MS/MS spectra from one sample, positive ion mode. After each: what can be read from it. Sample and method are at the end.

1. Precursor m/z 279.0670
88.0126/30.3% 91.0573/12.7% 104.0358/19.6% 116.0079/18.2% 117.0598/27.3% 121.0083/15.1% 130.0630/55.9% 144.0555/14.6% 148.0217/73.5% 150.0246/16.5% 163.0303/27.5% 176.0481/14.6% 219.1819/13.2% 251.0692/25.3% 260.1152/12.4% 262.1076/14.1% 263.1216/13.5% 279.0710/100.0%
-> Neutral losses: CO to 251.0692, C5H7NO3 to 150.0246. No formula scored well. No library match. Observed at 12.7 min.

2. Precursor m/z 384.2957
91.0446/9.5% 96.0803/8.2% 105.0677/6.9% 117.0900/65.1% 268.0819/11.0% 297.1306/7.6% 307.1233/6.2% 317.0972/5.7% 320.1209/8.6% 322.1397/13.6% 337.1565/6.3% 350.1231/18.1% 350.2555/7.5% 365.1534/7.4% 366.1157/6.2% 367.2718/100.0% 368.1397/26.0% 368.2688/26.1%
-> No formula scored well. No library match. Observed at 12.7 min.

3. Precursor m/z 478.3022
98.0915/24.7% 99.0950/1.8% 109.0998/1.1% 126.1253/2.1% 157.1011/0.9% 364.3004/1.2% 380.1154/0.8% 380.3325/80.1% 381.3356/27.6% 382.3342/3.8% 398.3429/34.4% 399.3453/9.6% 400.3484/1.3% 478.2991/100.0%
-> Ion formula probably C27H44NO4S+. Likely class: Steroids and steroid derivatives. Observed at 12.7 min.
Peak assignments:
  478.2991 C27H44NO4S+ precursor
  398.3429 C27H44NO+ (SO3 lost)
  380.3325 C27H42N+ (H2O4S lost)

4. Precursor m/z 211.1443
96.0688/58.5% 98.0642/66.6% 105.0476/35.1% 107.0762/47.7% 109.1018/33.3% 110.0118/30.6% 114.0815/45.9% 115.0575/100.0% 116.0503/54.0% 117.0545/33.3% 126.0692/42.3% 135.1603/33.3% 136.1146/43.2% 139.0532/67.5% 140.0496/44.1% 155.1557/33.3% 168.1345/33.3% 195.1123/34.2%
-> Fragments with one fitting formula: 155.1557 C9H19N2+. No formula scored well. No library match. Observed at 12.8 min.

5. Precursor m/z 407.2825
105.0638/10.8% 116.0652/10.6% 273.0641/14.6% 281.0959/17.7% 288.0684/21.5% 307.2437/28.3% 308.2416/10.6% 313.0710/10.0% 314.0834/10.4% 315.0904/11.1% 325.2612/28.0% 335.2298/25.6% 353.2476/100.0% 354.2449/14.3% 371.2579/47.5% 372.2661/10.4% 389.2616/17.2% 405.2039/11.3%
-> Ion formula probably C24H39O5+. Observed at 13.0 min.

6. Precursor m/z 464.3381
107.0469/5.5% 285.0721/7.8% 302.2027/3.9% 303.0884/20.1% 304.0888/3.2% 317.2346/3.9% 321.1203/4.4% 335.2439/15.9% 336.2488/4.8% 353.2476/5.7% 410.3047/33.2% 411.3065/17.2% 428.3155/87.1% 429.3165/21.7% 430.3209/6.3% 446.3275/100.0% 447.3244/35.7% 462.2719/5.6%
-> Ion C27H46NO5+, likely [M+H]+ of C27H45NO5; structure open. Likely class: Steroids and steroid derivatives. Observed at 13.0 min.
Peak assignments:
  446.3275 C27H44NO4+ (H2O lost)
  428.3155 C27H42NO3+ (2 H2O lost)
  411.3065 C24H43O5+ (C3H3N lost)
  410.3047 C27H40NO2+ (3 H2O lost)
  353.2476 C24H33O2+

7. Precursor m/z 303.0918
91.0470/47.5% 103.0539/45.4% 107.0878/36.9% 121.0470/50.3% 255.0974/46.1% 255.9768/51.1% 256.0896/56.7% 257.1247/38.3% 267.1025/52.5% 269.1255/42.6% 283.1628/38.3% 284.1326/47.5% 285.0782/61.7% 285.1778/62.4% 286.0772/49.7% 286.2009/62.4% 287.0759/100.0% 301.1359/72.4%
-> Neutral losses: H2O to 285.0782. No formula scored well. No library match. Observed at 13.0 min.

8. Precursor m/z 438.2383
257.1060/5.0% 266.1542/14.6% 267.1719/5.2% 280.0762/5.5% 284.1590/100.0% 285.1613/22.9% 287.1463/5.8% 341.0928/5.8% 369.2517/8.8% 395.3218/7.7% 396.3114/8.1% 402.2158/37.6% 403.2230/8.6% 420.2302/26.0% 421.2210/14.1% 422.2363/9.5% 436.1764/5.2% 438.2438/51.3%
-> Neutral losses: H2O to 420.2302, 2 H2O to 402.2158. Formula candidates: C25H32N3O4+, score 0.19. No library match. Observed at 13.0 min.

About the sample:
Organisms in the study include: Salinispora, Pseudomonas stutzeri, Pseudomonas plecoglossicida, Bacillus velezensis
Mass spectrometer: micrOTOF-Q II
Preparation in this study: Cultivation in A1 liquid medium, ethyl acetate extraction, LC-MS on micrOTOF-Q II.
Medium: A1 liquid medium
Extract: ethyl acetate
Material: culture extract
Dataset: Dataset Creation from GNPS Molcular Networking - LOTE03
